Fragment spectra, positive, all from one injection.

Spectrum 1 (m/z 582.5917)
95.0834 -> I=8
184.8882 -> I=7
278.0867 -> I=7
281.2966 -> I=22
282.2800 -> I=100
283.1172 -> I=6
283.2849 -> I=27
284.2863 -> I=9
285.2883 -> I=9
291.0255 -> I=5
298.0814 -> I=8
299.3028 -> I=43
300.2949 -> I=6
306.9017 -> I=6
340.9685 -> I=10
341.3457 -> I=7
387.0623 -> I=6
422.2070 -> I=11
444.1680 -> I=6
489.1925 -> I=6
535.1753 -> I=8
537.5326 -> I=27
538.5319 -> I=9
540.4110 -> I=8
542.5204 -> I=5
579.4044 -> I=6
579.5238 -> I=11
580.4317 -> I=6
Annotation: Best ion formula, uncertain: C36H76N3O2+. tR 629 s.
Annotated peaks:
  281.2966 C18H37N2+
  282.2800 C18H36NO+
  285.2883 C17H37N2O+
  299.3028 C18H39N2O+
  537.5326 C34H69N2O2+
  538.5319 C33H68N3O2+

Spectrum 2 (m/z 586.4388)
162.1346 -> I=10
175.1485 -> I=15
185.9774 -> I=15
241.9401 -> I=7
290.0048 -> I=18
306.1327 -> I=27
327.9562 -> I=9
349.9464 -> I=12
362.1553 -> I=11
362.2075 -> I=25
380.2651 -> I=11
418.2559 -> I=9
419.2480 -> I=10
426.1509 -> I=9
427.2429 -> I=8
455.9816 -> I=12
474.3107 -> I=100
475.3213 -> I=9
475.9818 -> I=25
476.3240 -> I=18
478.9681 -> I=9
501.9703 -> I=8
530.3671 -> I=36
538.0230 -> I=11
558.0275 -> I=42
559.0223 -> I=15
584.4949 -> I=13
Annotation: Best ion formula, uncertain: C36H61NO3P+. This scan alone may not settle the call. Much of the strong signal is not assigned to this ion. tR 589 s.

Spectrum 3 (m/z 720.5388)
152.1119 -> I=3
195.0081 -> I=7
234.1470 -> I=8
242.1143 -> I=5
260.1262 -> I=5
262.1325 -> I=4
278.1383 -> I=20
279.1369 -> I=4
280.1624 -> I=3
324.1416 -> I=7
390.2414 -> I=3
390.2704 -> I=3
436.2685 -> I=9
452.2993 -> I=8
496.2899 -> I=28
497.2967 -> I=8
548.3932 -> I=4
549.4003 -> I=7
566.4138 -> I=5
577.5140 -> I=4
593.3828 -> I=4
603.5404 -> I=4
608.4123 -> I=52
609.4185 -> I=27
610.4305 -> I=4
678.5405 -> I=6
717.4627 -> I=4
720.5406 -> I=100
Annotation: Ranked ion formulas (unconfirmed): C42H74NO8+ (93% of fragment height). If right, neutral C42H73NO8, [M+H]+. Under C42H74NO8+: fragments: 610.4305 C34H60NO8+, 608.4123 C34H58NO8+, 577.5140 C37H69O4+, 548.3932 C32H54NO6+, 496.2899 C26H42NO8+, 452.2993 C25H42NO6+, 436.2685 C24H38NO6+, 390.2414 C26H32NO2+, 324.1416 C16H22NO6+, 279.1369 C19H19O2+, 278.1383 C15H20NO4+, 260.1262 C15H18NO3+, 234.1470 C14H20NO2+. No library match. tR 593 s.

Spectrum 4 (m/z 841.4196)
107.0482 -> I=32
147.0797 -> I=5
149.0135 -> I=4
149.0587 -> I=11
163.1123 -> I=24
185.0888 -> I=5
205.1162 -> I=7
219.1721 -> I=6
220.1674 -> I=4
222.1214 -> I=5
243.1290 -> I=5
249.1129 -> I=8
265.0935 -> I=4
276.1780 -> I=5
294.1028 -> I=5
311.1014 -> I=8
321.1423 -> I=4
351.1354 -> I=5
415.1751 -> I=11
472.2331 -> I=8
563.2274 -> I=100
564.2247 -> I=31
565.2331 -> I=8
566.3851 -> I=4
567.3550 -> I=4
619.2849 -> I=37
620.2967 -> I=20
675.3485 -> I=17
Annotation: [M+H]+ of C49H60O12; best candidate, uncertain: CC(C)(C)c1cc(CCC(=O)OCC(COC(=O)CCc2ccc(O)cc2)(COC(=O)CCc2ccc(O)cc2)COC(=O)CCc2ccc(O)cc2)cc(C(C)(C)C)c1O. Likely class: Carboxylic acids and derivatives. tR 586 s.
Chance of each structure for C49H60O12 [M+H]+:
  CC(C)(C)c1cc(CCC(=O)OCC(COC(=O)CCc2ccc(O)cc2)(COC(=O)CCc2ccc(O)cc2)COC(=O)CCc2ccc(O)cc2)cc(C(C)(C)C)c1O 62%
  not listed 38%
Annotated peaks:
  107.0482 C7H7O+
  147.0797 C10H11O+
  149.0587 C9H9O2+
  163.1123 C11H15O+
  219.1721 C15H23O+
  249.1129 C14H17O4+
  351.1354 C25H19O2+
  415.1751 C23H27O7+
  563.2274 C32H35O9+
  567.3550 C31H51O9+
  619.2849 C36H43O9+

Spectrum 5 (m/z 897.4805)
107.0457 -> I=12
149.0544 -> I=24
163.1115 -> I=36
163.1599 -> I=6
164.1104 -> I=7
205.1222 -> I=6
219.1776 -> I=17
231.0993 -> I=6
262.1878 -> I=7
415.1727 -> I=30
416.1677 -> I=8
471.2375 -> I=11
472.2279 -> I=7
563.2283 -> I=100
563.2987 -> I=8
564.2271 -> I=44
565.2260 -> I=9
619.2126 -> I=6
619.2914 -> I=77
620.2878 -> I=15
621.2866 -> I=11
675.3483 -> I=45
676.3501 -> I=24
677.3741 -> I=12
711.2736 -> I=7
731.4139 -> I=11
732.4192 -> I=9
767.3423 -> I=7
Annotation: Best ion formula, uncertain: C53H69O12+. tR 586 s.
Chance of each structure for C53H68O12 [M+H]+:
  CC(C)(C)c1cc(CCC(=O)OCC(COC(=O)CCc2ccc(O)cc2)(COC(=O)CCc2ccc(O)cc2)COC(=O)CCc2cc(C(C)(C)C)c(O)c(C(C)(C)C)c2)ccc1O (in silico) 14%
  not listed 86%
Annotated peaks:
  163.1115 C11H15O+
  205.1222 C13H17O2+
  231.0993 C14H15O3+
  415.1727 C23H27O7+
  471.2375 C27H35O7+
  563.2283 C32H35O9+
  563.2987 C34H43O7+
  565.2260 C28H37O12+
  619.2126 C34H35O11+
  619.2914 C36H43O9+
  675.3483 C40H51O9+
  711.2736 C41H43O11+
  767.3423 C45H51O11+

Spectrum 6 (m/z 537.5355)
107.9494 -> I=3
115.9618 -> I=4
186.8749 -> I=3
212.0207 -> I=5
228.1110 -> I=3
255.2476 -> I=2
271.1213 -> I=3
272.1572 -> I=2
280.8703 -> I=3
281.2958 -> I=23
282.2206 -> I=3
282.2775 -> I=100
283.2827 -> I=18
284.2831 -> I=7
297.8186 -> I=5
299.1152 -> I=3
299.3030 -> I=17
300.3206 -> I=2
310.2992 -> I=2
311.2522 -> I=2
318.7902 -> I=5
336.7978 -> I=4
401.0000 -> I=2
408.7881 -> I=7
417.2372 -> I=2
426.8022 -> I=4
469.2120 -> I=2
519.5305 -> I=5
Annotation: [M+H]+ of C34H68N2O2; a weak lead is N-[2-(hexadecanoylamino)ethyl]hexadecanamide, CCCCCCCCCCCCCCCC(=O)NCCNC(=O)CCCCCCCCCCCCCCC or something close to it. Likely class: Fatty Acyls. tR 625 s.
Chance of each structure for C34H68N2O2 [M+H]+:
  N-[2-(hexadecanoylamino)ethyl]hexadecanamide, CCCCCCCCCCCCCCCC(=O)NCCNC(=O)CCCCCCCCCCCCCCC 58%
  not listed 42%
Annotated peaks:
  281.2958 C18H37N2+
  282.2775 C18H36NO+
  299.3030 C18H39N2O+

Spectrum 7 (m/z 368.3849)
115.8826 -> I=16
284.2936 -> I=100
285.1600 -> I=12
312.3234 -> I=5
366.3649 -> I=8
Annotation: Ranked ion formulas (unconfirmed): C24H50NO+ (55% of fragment height). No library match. tR 578 s.

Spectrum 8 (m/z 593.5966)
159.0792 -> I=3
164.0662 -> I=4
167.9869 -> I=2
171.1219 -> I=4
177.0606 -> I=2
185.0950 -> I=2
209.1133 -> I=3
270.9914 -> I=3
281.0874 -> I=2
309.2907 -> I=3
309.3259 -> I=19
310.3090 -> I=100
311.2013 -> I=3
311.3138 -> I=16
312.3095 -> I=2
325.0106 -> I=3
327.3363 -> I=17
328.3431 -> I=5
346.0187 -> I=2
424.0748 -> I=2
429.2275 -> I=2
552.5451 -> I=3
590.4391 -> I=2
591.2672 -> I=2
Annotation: Likely CCCCCCCCCCCCCCCCCC(=O)NCCNC(=O)CCCCCCCCCCCCCCCCC or a close isomer (C38H76N2O2, [M+H]+). Likely class: Fatty Acyls. tR 576 s.
Chance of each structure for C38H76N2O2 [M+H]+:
  CCCCCCCCCCCCCCCCCC(=O)NCCNC(=O)CCCCCCCCCCCCCCCCC 73%
  not listed 27%
Annotated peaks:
  309.3259 C20H41N2+
  310.3090 C20H40NO+
  327.3363 C20H43N2O+

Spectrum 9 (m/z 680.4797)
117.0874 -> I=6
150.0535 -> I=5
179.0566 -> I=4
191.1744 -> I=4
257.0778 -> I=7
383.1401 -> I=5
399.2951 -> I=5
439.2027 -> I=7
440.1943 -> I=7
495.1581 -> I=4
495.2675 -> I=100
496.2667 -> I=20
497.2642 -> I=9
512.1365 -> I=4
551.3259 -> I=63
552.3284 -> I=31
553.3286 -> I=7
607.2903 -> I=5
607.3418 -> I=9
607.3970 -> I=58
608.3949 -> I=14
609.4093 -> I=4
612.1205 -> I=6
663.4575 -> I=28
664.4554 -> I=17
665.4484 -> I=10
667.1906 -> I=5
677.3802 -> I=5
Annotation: [M+NH4]+ of C42H63O4P, probably Tris(2,4-di-tert-butylphenyl)phosphate, CC(C)(C)c1ccc(OP(=O)(Oc2ccc(C(C)(C)C)cc2C(C)(C)C)Oc2ccc(C(C)(C)C)cc2C(C)(C)C)c(C(C)(C)C)c1. Likely class: Organic phosphoric acids and derivatives. tR 624 s.
Chance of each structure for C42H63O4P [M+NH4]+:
  Tris(2,4-di-tert-butylphenyl)phosphate, CC(C)(C)c1ccc(OP(=O)(Oc2ccc(C(C)(C)C)cc2C(C)(C)C)Oc2ccc(C(C)(C)C)cc2C(C)(C)C)c(C(C)(C)C)c1 77%
  not listed 23%
Annotated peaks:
  383.1401 C22H24O4P+
  439.2027 C26H32O4P+
  440.1943 C25H31NO4P+
  495.2675 C30H40O4P+
  551.3259 C34H48O4P+
  663.4575 C42H64O4P+

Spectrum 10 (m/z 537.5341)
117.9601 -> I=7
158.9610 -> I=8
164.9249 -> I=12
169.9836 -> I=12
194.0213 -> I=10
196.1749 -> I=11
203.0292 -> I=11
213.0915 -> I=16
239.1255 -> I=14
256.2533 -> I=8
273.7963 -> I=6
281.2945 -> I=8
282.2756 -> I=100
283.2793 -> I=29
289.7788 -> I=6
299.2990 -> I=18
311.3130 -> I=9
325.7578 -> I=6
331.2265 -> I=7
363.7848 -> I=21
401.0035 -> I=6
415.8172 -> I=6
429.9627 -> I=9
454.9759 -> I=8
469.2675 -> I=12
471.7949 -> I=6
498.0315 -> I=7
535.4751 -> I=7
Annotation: Best ion formula, uncertain: C34H69N2O2+. Much of the strong signal is not assigned to this ion. tR 633 s.

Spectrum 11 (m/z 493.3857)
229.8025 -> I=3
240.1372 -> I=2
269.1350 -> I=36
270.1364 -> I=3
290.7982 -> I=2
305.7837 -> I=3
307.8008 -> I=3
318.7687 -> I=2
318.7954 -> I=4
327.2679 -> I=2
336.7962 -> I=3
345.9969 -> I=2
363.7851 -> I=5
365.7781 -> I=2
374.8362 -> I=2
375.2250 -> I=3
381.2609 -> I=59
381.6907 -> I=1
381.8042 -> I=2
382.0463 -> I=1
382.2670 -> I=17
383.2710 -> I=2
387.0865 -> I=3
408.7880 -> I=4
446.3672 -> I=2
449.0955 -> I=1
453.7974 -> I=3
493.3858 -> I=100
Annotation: C28H54NaO5+; most likely C28H54O5 as [M+Na]+. No structure assigned. This scan alone may not settle the call. tR 572 s.
Chance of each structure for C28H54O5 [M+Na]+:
  2-ethylhexyl 6-[6-(2-ethylhexoxy)-6-oxohexoxy]hexanoate, CCCCC(CC)COC(=O)CCCCCOCCCCCC(=O)OCC(CC)CCCC 17%
  not listed 83%
Annotated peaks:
  269.1350 C12H22NaO5+
  381.2609 C20H38NaO5+
  493.3858 C28H54NaO5+ precursor

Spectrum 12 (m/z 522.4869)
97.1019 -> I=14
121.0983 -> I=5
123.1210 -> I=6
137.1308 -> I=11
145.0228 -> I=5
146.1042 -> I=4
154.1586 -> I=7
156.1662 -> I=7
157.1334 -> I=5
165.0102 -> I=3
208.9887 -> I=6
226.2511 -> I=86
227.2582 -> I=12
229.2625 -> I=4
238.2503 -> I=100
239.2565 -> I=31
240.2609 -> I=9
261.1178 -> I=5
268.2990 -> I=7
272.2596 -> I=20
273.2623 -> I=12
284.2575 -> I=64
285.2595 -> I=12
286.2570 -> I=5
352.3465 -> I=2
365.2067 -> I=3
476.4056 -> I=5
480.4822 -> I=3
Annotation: Low-mass fragments fit 154.1586 C10H20N+, 97.1019 C7H13+. Formula: undetermined. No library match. tR 589 s.

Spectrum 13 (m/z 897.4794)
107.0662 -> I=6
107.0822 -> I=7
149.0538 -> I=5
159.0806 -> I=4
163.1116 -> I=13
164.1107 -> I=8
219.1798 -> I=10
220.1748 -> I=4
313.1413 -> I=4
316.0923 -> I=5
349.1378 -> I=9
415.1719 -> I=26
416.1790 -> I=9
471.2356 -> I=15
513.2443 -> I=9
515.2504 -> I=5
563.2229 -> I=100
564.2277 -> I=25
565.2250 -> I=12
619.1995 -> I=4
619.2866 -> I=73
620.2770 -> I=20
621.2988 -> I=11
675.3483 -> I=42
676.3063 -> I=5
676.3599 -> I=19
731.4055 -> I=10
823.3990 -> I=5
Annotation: Best ion formula, uncertain: C53H69O12+. tR 587 s.
Chance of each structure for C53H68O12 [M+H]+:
  CC(C)(C)c1cc(CCC(=O)OCC(COC(=O)CCc2ccc(O)cc2)(COC(=O)CCc2ccc(O)cc2)COC(=O)CCc2cc(C(C)(C)C)c(O)c(C(C)(C)C)c2)ccc1O (in silico) 14%
  not listed 86%
Annotated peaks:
  159.0806 C11H11O+
  163.1116 C11H15O+
  313.1413 C19H21O4+
  471.2356 C27H35O7+
  515.2504 C25H39O11+
  563.2229 C32H35O9+
  619.2866 C36H43O9+
  675.3483 C40H51O9+
  731.4055 C51H55O4+
  823.3990 C49H59O11+

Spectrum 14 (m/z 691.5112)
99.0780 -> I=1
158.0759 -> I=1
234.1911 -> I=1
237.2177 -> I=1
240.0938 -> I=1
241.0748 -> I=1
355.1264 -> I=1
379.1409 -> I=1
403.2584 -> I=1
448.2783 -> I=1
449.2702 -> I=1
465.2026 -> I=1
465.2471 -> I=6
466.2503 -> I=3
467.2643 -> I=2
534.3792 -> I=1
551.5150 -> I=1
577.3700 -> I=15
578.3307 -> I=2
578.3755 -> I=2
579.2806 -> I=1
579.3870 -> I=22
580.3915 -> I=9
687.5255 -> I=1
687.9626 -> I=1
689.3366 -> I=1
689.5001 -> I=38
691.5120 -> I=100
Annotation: Best ion formula, uncertain: C39H72NaO8+. This ion alone may not settle the call. tR 602 s.
Annotated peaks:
  465.2471 C23H38NaO8+
  467.2643 C23H40NaO8+
  577.3700 C31H54NaO8+
  579.3870 C31H56NaO8+
  691.5120 C39H72NaO8+ precursor

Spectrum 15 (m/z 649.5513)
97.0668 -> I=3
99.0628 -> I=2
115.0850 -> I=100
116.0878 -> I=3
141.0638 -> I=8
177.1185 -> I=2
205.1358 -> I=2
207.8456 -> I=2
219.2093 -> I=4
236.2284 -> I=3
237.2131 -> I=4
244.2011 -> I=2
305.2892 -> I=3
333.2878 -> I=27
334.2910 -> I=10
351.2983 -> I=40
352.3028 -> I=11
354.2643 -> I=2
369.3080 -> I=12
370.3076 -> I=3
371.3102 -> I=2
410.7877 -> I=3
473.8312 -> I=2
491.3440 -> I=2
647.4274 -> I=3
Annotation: C39H73N2O5+; most likely C39H72N2O5 as [M+H]+. No structure assigned. Likely class: Carboxylic acids and derivatives. tR 582 s.
Chance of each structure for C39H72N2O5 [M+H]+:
  CCCCCCC=CCCCCCCCCC(O)C(=O)OC(CCCCCCCCCCCCC)CC(=O)NC1CCCNC1=O 48%
  CCCCCC=CCC=CCCCCCCCC(=O)OC(CCCCCCCC)CCCCCCC(=O)NC(CCCN)C(=O)O 6%
  CCCCCCCCCCCCCC(CC(=O)NC1CCCN=C1O)OC(=O)CCCCCCCC=CCC(O)CCCCCC (in silico) 5%
  not listed 41%
Annotated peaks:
  115.0850 C5H11N2O+
  219.2093 C16H27+
  333.2878 C21H37N2O+
  351.2983 C21H39N2O2+
  369.3080 C21H41N2O3+

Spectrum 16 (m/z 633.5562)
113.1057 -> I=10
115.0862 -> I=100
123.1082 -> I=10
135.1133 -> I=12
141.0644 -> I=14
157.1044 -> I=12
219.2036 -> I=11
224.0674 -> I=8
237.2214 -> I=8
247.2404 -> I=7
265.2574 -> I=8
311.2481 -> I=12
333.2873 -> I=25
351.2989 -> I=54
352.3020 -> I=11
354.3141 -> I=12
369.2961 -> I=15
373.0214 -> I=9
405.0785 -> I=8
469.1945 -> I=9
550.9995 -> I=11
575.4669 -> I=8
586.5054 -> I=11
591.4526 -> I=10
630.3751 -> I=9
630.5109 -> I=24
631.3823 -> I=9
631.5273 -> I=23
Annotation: Low-mass fragments fit 115.0862 C5H11N2O+. Ranked ion formulas (unconfirmed): C39H73N2O4+ (53% of fragment height). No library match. tR 617 s.

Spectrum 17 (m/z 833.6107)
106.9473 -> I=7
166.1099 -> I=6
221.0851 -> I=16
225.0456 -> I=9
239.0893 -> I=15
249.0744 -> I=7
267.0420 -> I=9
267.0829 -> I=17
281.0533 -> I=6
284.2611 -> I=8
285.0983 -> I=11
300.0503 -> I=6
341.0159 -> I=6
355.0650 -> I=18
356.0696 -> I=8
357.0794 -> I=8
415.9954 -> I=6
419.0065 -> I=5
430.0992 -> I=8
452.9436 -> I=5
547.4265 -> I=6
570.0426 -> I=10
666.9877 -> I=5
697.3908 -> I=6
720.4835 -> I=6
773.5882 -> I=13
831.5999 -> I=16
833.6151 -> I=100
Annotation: Precursor loses C2H4O2 to 773.5882. Formula: undetermined. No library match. tR 648 s.

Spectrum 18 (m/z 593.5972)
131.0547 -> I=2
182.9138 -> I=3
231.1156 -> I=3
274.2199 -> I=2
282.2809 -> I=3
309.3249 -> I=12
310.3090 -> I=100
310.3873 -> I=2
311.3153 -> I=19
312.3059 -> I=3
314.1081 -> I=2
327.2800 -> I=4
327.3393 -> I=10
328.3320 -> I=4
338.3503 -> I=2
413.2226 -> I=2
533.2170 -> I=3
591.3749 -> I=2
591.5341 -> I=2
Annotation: Likely CCCCCCCCCCCCCCCCCC(=O)NCCNC(=O)CCCCCCCCCCCCCCCCC or a close isomer (C38H76N2O2, [M+H]+). Likely class: Fatty Acyls. tR 575 s.
Chance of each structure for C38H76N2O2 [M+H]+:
  CCCCCCCCCCCCCCCCCC(=O)NCCNC(=O)CCCCCCCCCCCCCCCCC 73%
  not listed 27%
Annotated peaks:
  309.3249 C20H41N2+
  310.3090 C20H40NO+

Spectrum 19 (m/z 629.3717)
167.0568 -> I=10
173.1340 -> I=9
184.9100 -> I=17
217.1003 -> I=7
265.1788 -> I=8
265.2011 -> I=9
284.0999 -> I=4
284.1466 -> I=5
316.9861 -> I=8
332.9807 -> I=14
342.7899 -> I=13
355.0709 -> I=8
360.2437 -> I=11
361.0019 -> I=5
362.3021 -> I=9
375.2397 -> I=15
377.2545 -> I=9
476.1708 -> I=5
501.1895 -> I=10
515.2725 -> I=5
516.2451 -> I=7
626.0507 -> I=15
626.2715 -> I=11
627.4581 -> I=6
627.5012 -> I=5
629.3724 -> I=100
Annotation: Best ion formula, uncertain: C38H55NaO4P+. This ion alone may not settle the call. tR 580 s.

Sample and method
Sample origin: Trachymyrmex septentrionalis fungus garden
Instrument: maXis
Preparation in this study: Fungus garden extracted with DCM:MeOH 2:1; UPLC on Kinetex 1.7 um C18 column (50x2.1 mm) with maXis Q-TOF (Bruker) ESI MS/MS.
This injection: extract: DCM:MeOH 2:1; material: fungus garden; method: C18 UHPLC, maXis Q-TOF ESI
Project: 20180213 NSF FGA metadata MassIVE
Keywords: Fungus-growing Ants, Trachymyrmex septentrionalis
